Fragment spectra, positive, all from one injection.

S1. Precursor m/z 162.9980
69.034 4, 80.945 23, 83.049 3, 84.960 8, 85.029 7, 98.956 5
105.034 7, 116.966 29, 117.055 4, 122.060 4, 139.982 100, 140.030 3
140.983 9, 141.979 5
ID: Likely inorganic or metal-containing ion. (p = 0.80). Elutes at 77 s.

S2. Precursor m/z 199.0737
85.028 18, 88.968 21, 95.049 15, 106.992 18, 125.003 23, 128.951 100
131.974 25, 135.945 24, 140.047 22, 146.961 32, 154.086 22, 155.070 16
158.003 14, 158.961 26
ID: Probably not a sample metabolite as such: calcium adduct ion, CaC5H16N2O2Na+. (p = 0.73). Elutes at 62 s.

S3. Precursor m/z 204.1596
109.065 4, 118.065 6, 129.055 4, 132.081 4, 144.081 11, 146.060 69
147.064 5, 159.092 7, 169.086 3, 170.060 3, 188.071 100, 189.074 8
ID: Ion formula C10H22NO3+; adduct and structure open. This scan alone may not settle the call. Some main peaks are unassigned, so the spectrum may be mixed. Elutes at 67 s.

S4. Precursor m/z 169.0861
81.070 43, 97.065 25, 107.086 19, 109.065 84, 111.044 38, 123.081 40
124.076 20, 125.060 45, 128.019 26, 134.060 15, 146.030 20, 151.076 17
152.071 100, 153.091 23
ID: Ion C9H13O3+, likely [M+H]+ of C9H12O3; structure open. (p = 0.87). Elutes at 59 s.
Peak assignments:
- 81.070: C6H9+
- 97.065: C6H9O+
- 107.086: C8H11+
- 109.065: C7H9O+
- 111.044: C6H7O2+
- 123.081: C8H11O+
- 125.060: C7H9O2+
- 151.076: C9H11O2+

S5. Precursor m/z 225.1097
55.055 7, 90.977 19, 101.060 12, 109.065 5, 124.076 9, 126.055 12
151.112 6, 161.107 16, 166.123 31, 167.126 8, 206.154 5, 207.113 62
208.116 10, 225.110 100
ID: Best ion formula, uncertain: C10H18NaO4+. This scan alone may not settle the call. Elutes at 63 s.

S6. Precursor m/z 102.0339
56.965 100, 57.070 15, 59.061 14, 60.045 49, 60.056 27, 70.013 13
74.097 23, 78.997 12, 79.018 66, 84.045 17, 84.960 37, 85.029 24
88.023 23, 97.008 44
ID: No formula scored well. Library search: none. Elutes at 66 s.

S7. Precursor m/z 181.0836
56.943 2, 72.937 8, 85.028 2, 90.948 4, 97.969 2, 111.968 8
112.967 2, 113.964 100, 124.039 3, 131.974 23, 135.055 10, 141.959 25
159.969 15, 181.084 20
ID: Ion formula C8H14NaO3+; adduct and structure open. This ion alone may not settle the call. Some main peaks are unassigned, so the spectrum may be mixed. Elutes at 68 s.

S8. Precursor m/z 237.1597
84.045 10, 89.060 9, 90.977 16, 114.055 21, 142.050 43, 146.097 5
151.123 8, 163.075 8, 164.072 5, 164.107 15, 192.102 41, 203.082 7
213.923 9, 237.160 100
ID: Best ion formula, uncertain: C13H21N2O2+. This scan alone may not settle the call. (p = 0.81). Elutes at 69 s.
Peak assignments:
- 84.045: C4H6NO+
- 114.055: C5H8NO2+
- 146.097: C10H12N+
- 151.123: C9H15N2+
- 163.075: C10H11O2+
- 164.072: C9H10NO2+
- 164.107: C10H14NO+
- 192.102: C11H14NO2+
- 237.160: precursor

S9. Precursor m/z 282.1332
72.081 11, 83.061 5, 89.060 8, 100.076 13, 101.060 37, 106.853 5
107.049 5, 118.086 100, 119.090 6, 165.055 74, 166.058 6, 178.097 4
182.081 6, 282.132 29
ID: Best ion formula, uncertain: C14H20NO5+. (p = 0.64). Elutes at 73 s.
Peak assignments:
- 72.081: C4H10N+
- 89.060: C4H9O2+
- 100.076: C5H10NO+
- 101.060: C5H9O2+
- 107.049: C7H7O+
- 118.086: C5H12NO2+
- 165.055: C9H9O3+
- 182.081: C9H12NO3+
- 282.132: precursor

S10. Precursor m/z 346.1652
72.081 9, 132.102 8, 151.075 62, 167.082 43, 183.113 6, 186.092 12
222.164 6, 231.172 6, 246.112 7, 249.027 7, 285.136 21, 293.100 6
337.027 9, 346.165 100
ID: Best ion formula, uncertain: C19H24NO5+. (p = 0.60). Elutes at 60 s.
Peak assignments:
- 72.081: C4H10N+
- 132.102: C6H14NO2+
- 151.075: C9H11O2+
- 186.092: C12H12NO+
- 246.112: C14H16NO3+
- 285.136: C17H19NO3+•
- 346.165: precursor
Structure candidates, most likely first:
- CCOc1ccc(OCC(=O)NCc2ccc(OC)c(OC)c2)cc1 as [M+H]+, p=0.11
- COc1ccc(OC)c(CC(=O)NCc2ccc(OC)c(OC)c2)c1 as [M+H]+, p=0.04
- Deoxysappanone B Trimethyl Ether, COc1ccc2c(c1)OCC(Cc1ccc(OC)c(OC)c1)C2=O as [M+NH4]+, p=0.03
- not listed, p=0.82

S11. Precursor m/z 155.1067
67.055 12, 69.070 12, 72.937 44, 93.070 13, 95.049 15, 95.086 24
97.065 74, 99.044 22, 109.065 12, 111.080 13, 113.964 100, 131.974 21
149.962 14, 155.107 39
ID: Ion C9H15O2+, likely [M+H]+ of C9H14O2; structure open. (p = 0.97). Elutes at 78 s.
Peak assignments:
- 67.055: C5H7+
- 69.070: C5H9+
- 93.070: C7H9+
- 95.049: C6H7O+
- 95.086: C7H11+
- 97.065: C6H9O+
- 99.044: C5H7O2+
- 109.065: C7H9O+
- 111.080: C7H11O+
- 155.107: precursor

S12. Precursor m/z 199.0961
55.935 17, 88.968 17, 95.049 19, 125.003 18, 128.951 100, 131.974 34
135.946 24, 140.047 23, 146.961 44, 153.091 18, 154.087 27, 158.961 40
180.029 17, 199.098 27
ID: Ion formula C10H15O4+; adduct and structure open. This scan alone may not settle the call. Some main peaks are unassigned, so the spectrum may be mixed. Elutes at 63 s.

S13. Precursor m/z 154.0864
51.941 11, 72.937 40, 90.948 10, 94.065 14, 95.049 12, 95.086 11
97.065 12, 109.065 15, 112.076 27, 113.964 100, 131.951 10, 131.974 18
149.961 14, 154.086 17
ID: Best ion formula, uncertain: C8H12NO2+. Some main peaks are unassigned, so the spectrum may be mixed. Elutes at 65 s.

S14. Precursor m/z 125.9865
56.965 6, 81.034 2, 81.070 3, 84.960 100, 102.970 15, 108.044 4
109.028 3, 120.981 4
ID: Probably not a sample metabolite as such: calcium adduct ion, CaC3H4NO2+. (p = 0.65). Elutes at 64 s.

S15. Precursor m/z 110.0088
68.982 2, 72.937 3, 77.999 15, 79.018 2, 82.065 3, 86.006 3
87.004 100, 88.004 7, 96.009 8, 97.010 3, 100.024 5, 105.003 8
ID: Probably not a sample metabolite as such: magnesium adduct ion, MgC3H4NO2+. (p = 0.94). Elutes at 76 s.

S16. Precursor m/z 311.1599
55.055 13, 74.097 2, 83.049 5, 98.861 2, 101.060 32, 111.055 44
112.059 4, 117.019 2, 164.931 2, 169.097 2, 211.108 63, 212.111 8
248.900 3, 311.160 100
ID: Best ion formula, uncertain: C15H23N2O5+. This scan alone may not settle the call. (p = 0.72). Elutes at 63 s.
Peak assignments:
- 55.055: C4H7+
- 83.049: C5H7O+
- 101.060: C5H9O2+
- 111.055: C5H7N2O+
- 211.108: C10H15N2O3+
- 311.160: precursor

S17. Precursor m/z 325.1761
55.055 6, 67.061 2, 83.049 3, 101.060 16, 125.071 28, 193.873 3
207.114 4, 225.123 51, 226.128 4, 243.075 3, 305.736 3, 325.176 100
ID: Ion C16H25N2O5+, likely [M+H]+ of C16H24N2O5; structure open. This scan alone may not settle the call. (p = 0.71). Elutes at 75 s.
Peak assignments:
- 55.055: C4H7+
- 83.049: C5H7O+
- 101.060: C5H9O2+
- 125.071: C6H9N2O+
- 207.114: C11H15N2O2+
- 225.123: C11H17N2O3+
- 325.176: precursor

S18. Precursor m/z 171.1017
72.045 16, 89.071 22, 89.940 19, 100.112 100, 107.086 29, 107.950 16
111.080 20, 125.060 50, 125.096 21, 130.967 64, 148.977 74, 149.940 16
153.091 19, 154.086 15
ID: Ion C9H15O3+, likely [M+H]+ of C9H14O3; structure open. Some main peaks are unassigned, so the spectrum may be mixed. Elutes at 72 s.

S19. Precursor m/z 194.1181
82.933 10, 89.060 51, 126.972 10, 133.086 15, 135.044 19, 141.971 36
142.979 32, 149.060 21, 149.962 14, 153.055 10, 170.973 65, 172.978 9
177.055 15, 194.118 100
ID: Best ion formula, uncertain: C11H16NO2+. This scan alone may not settle the call. Elutes at 68 s.

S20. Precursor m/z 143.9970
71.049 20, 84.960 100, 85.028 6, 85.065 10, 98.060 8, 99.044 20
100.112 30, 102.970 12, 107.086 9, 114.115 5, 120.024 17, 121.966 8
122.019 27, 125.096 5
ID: No formula scored well. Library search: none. Elutes at 68 s.

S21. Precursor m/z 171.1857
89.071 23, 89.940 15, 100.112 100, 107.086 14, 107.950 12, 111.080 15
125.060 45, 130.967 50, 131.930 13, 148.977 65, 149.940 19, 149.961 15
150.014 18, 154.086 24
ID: Ion C10H23N2+, likely [M+H]+ of C10H22N2; structure open. Some main peaks are unassigned, so the spectrum may be mixed. Elutes at 74 s.

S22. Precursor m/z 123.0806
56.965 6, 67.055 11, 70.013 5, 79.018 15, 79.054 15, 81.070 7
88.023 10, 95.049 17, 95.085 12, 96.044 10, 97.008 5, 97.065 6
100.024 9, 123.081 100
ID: Ion C8H11O+, likely [M+H]+ of C8H10O; structure open. (p = 0.83). Elutes at 67 s.
Peak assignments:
- 67.055: C5H7+
- 79.018: C5H3O+
- 79.054: C6H7+
- 81.070: C6H9+
- 95.049: C6H7O+
- 95.085: C7H11+
- 97.065: C6H9O+
- 123.081: precursor
Structure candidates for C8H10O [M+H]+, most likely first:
- 1-Phenylethanol, CC(O)c1ccccc1, p=0.12
- 2-Phenylethanol, OCCc1ccccc1, p=0.05
- 2-Methylbenzyl alcohol, Cc1ccccc1CO, p=0.05
- not listed, p=0.78

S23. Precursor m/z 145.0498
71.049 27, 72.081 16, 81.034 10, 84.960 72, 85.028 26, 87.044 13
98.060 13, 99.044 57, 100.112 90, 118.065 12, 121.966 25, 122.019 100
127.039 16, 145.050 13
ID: Ion formula C6H9O4+; adduct and structure open. Some main peaks are unassigned, so the spectrum may be mixed. Elutes at 65 s.

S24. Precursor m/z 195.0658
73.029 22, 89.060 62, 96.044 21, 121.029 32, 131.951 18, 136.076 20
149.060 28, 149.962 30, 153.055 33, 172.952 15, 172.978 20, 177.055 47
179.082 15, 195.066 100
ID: Losses from the precursor: H2O to 177.055, C2H2O to 153.055, CH2O2 to 149.060. Low-mass fragments fit 153.055 C8H9O3+, 89.060 C4H9O2+, 73.029 C3H5O2+. No formula scored well. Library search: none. Elutes at 60 s.

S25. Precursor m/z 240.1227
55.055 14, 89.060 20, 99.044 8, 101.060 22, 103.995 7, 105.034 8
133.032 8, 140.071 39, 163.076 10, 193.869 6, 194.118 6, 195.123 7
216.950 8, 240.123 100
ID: Best ion formula, uncertain: C12H18NO4+. (p = 0.72). Elutes at 71 s.
Peak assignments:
- 55.055: C4H7+
- 89.060: C4H9O2+
- 99.044: C5H7O2+
- 101.060: C5H9O2+
- 105.034: C7H5O+
- 140.071: C7H10NO2+
- 163.076: C10H11O2+
- 194.118: C11H16NO2+
- 240.123: precursor

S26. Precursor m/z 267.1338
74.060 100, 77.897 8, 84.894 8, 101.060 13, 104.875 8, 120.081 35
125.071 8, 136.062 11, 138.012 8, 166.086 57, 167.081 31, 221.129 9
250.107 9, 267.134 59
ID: [M+H]+ of C13H18N2O4; a weak lead is H-Thr-Phe-OH, CC(O)C(N)C(=O)NC(Cc1ccccc1)C(=O)O or something close to it. Likely class: Carboxylic acids and derivatives. (p = 0.63). Elutes at 61 s.
Peak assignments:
- 74.060: C3H8NO+
- 101.060: C5H9O2+
- 120.081: C8H10N+
- 125.071: C6H9N2O+
- 136.062: C7H8N2O+•
- 166.086: C9H12NO2+
- 167.081: C8H11N2O2+
- 221.129: C12H17N2O2+
- 250.107: C13H16NO4+
- 267.134: precursor
Structure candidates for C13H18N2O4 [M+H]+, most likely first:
- H-Thr-Phe-OH, CC(O)C(N)C(=O)NC(Cc1ccccc1)C(=O)O, p=0.63
- not listed, p=0.37

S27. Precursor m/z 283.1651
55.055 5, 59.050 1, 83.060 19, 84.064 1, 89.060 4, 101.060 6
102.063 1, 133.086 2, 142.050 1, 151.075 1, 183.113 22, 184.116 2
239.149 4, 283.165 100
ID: Best ion formula, uncertain: C14H23N2O4+. (p = 0.62). Elutes at 60 s.
Peak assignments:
- 55.055: C4H7+
- 59.050: C3H7O+
- 83.060: C4H7N2+
- 101.060: C5H9O2+
- 183.113: C9H15N2O2+
- 283.165: precursor
Structure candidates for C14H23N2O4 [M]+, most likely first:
- Cc1n(CCCCC(=O)O)cc[n+]1CCCCC(=O)O (in silico), p=0.16
- not listed, p=0.84

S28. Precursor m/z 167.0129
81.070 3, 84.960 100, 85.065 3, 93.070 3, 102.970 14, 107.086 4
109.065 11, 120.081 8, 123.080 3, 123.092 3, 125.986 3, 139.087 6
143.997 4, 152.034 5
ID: Probably not a sample metabolite as such: calcium adduct ion, CaC5H7N2O2+. (p = 0.54). Elutes at 76 s.

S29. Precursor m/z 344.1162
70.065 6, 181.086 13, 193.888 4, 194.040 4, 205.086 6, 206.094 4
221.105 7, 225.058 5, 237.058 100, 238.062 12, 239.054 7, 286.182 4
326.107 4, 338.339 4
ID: Best ion formula, uncertain: C16H18N5O2S+. This scan alone may not settle the call. Elutes at 71 s.

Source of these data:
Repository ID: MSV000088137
